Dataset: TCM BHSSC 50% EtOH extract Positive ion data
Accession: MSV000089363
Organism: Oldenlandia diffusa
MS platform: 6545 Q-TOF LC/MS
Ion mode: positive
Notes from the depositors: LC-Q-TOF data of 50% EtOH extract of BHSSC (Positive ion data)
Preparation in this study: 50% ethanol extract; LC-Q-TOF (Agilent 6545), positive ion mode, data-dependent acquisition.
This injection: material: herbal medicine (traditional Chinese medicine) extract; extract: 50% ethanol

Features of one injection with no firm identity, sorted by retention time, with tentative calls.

{"Title": "S1", "Z": "1+", "PrecMz": 413.3036, "RtSec": 925, "mass_to_charge": [105.070, 107.085, 109.065, 109.101, 113.058, 121.100, 130.076, 133.068, 133.101, 137.095, 143.085, 157.100, 159.078, 159.117, 161.098, 173.092, 175.112, 176.115, 177.090, 183.116, 195.121, 209.134, 212.120, 226.172, 227.145, 238.171, 244.211, 367.311], "height": [80, 30, 25, 100, 30, 72, 40, 41, 69, 41, 40, 29, 59, 76, 47, 75, 67, 27, 40, 38, 25, 26, 44, 32, 24, 27, 25, 27], "annotation": ["C8H9+", "C8H11+", "C7H9O+", "C8H13+", "C6H9O2+", "C9H13+", "", "", "C10H13+", "C9H13O+", "C11H11+", "C12H13+", "", "C12H15+", "", "", "C12H15O+", "", "C11H13O2+", "C14H15+", "", "", "", "", "", "", "", ""]}
Annotation: Tentative composition C27H41O3+. Estimated probability 0.66.

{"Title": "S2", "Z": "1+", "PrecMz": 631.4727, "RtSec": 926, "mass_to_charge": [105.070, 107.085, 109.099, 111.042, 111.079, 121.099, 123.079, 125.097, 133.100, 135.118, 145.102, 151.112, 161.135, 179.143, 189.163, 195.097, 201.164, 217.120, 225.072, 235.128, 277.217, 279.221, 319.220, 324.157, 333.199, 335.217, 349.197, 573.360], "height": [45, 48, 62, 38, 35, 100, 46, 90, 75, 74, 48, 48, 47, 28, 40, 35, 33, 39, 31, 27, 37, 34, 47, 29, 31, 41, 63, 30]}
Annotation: Small ions: 133.100 C10H13+, 125.097 C8H13O+, 107.085 C8H11+, 105.070 C8H9+.

{"Title": "S3", "Z": "1+", "PrecMz": 531.4034, "RtSec": 927, "mass_to_charge": [105.069, 107.085, 109.101, 117.070, 119.088, 121.102, 124.073, 129.071, 131.086, 139.110, 143.085, 147.116, 149.131, 157.100, 159.117, 163.150, 169.158, 175.149, 179.064, 179.106, 186.141, 187.147, 201.124, 205.120, 243.137, 297.221, 317.248, 441.339], "height": [33, 100, 64, 34, 27, 30, 31, 17, 91, 19, 17, 73, 53, 26, 28, 52, 22, 49, 58, 24, 28, 19, 27, 33, 57, 27, 25, 19], "annotation": ["C8H9+", "C8H11+", "C8H13+", "C9H9+", "", "", "", "", "C10H11+", "C9H15O+", "C11H11+", "C11H15+", "C11H17+", "C12H13+", "C12H15+", "", "C11H21O+", "C13H19+", "", "C11H15O2+", "", "C14H19+", "", "", "C16H19O2+", "C21H29O+", "C21H33O2+", ""]}
Annotation: Tentative composition C33H55O5+. Estimated probability 0.87.

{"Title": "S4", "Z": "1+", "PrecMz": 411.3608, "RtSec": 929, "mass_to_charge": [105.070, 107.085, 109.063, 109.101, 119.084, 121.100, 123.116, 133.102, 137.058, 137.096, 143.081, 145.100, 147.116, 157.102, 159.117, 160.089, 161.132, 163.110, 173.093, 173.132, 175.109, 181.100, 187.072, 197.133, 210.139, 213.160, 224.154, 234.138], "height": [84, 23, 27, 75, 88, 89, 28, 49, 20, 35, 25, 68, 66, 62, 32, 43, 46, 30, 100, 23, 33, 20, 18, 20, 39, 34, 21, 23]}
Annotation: Small ions: 173.132 C13H17+, 161.132 C12H17+, 159.117 C12H15+, 147.116 C11H15+, 109.101 C8H13+, 105.070 C8H9+.

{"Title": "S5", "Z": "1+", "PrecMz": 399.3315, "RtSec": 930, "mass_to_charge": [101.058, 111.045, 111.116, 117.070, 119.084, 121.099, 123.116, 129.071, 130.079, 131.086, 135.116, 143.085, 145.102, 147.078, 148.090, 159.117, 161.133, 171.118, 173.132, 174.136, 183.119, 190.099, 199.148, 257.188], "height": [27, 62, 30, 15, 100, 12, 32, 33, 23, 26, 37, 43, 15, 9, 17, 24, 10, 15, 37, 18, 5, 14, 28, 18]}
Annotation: Small ions: 173.132 C13H17+, 159.117 C12H15+, 145.102 C11H13+, 135.116 C10H15+, 131.086 C10H11+, 123.116 C9H15+, 117.070 C9H9+, 111.116 C8H15+, 111.045 C6H7O2+. Formula candidates: C21H43N4O3+ 0.16.

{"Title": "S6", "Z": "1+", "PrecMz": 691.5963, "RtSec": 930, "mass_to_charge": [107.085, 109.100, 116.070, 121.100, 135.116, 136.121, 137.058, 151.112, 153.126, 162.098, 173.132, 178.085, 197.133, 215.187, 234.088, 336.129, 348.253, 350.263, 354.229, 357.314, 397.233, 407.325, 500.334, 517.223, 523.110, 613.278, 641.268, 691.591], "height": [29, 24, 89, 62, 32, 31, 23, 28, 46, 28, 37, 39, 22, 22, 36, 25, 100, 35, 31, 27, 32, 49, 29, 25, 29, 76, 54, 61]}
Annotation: Small ions: 173.132 C13H17+, 135.116 C10H15+, 116.070 C5H10NO2+.

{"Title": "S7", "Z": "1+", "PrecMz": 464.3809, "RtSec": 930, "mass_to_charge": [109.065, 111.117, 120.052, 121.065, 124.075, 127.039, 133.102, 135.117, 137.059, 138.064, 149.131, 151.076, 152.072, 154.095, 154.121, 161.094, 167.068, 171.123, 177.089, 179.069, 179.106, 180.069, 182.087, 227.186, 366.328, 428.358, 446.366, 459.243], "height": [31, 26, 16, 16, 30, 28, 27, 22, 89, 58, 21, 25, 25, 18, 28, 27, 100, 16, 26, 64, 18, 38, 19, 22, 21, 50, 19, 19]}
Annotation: C29H51O4+; most likely C29H50O4 as [M+H]+. No structure assigned. What was isolated is the M+1 isotope of that ion. Estimated probability 0.79.

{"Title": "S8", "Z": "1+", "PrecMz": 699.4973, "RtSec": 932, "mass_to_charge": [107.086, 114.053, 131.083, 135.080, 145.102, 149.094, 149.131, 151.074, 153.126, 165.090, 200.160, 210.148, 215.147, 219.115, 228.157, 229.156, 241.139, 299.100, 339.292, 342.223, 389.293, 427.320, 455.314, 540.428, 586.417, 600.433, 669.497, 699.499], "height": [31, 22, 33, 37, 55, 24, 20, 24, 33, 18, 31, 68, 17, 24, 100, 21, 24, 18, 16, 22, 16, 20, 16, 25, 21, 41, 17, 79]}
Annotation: Small ions: 145.102 C11H13+, 107.086 C8H11+.

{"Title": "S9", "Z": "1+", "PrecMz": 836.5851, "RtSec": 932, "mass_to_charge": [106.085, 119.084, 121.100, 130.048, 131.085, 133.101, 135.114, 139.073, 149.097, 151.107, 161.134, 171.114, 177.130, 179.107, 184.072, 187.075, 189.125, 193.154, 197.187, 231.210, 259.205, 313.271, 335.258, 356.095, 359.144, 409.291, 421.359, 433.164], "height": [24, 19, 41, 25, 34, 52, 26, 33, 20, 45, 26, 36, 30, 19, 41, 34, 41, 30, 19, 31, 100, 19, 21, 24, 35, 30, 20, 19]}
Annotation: Small ions: 133.101 C10H13+, 106.085 C4H12NO2+.

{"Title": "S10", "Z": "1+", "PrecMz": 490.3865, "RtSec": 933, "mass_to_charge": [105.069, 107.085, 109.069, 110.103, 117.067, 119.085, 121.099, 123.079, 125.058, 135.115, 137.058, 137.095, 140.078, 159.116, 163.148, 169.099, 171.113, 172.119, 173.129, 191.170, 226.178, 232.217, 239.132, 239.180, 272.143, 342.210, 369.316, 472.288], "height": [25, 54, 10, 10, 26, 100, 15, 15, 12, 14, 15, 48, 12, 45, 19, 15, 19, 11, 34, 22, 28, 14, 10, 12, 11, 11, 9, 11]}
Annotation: Small ions: 163.148 C12H19+, 105.069 C8H9+.

{"Title": "S11", "Z": "1+", "PrecMz": 491.3733, "RtSec": 935, "mass_to_charge": [105.069, 107.085, 108.085, 109.064, 109.101, 111.082, 119.084, 121.065, 122.106, 125.095, 133.100, 137.095, 145.101, 147.116, 153.126, 163.112, 175.074, 177.053, 179.069, 179.143, 185.130, 189.129, 201.163, 270.172, 314.275, 315.803, 325.092, 445.140], "height": [18, 43, 14, 10, 100, 10, 23, 15, 23, 22, 18, 12, 15, 16, 18, 25, 13, 14, 15, 11, 19, 18, 25, 12, 19, 16, 15, 14], "annotation": ["C8H9+", "C8H11+", "", "C7H9O+", "C8H13+", "", "C9H11+", "C8H9O+", "", "C8H13O+", "C10H13+", "C9H13O+", "C11H13+", "C11H15+", "C10H17O+", "C11H15O+", "C11H11O2+", "C10H9O3+", "C10H11O3+", "C12H19O+", "C14H17+", "", "C15H21+", "", "", "", "", ""]}
Annotation: Tentative composition C30H51O5+. Estimated probability 0.85.

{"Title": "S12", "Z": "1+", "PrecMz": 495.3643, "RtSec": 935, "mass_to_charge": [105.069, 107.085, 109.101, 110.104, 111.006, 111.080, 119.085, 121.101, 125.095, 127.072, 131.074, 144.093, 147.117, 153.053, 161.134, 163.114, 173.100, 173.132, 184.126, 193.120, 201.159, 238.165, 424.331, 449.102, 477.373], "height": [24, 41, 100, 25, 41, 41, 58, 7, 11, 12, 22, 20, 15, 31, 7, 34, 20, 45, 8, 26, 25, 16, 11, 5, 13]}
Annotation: Small ions: 173.132 C13H17+, 147.117 C11H15+, 121.101 C9H13+, 109.101 C8H13+, 105.069 C8H9+.

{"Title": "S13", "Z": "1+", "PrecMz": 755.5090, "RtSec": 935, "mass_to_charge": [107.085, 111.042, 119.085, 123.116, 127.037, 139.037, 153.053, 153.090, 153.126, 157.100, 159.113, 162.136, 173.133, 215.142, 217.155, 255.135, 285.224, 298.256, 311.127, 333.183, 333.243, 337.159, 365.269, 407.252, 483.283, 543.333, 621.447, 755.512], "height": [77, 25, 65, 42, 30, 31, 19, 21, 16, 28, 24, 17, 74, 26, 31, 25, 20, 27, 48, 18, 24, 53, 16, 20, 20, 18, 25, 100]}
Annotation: Small ions: 173.133 C13H17+, 123.116 C9H15+, 107.085 C8H11+.

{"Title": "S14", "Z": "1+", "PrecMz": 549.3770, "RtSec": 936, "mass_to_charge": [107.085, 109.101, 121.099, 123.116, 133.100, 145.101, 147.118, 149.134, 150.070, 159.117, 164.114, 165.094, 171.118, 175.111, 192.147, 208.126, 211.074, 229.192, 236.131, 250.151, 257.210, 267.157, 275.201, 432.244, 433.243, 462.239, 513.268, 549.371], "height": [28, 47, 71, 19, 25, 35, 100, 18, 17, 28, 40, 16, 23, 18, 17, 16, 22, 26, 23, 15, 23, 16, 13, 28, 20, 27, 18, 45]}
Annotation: Tentative composition C32H53O7+.

{"Title": "S15", "Z": "1+", "PrecMz": 474.3587, "RtSec": 939, "mass_to_charge": [105.069, 107.085, 109.064, 109.100, 111.042, 111.080, 119.085, 123.116, 133.103, 135.082, 135.118, 137.095, 145.101, 147.112, 151.110, 158.107, 161.098, 163.110, 164.105, 173.081, 175.149, 179.106, 189.053, 197.115, 215.177, 223.146, 268.177, 302.125], "height": [19, 100, 23, 26, 21, 24, 21, 28, 13, 9, 23, 32, 15, 10, 18, 16, 16, 10, 9, 16, 12, 61, 18, 18, 13, 8, 8, 8], "annotation": ["C8H9+", "C8H11+", "C7H9O+", "C8H13+", "", "C7H11O+", "C9H11+", "C9H15+", "", "", "", "C9H13O+", "C11H13+", "", "C10H15O+", "", "", "C11H15O+", "C10H14NO+", "C8H13O4+", "C13H19+", "C11H15O2+", "C11H9O3+", "C11H17O3+", "C16H23+", "C17H19+", "", ""]}
Annotation: Tentative composition C29H48NO4+. Estimated probability 0.79.
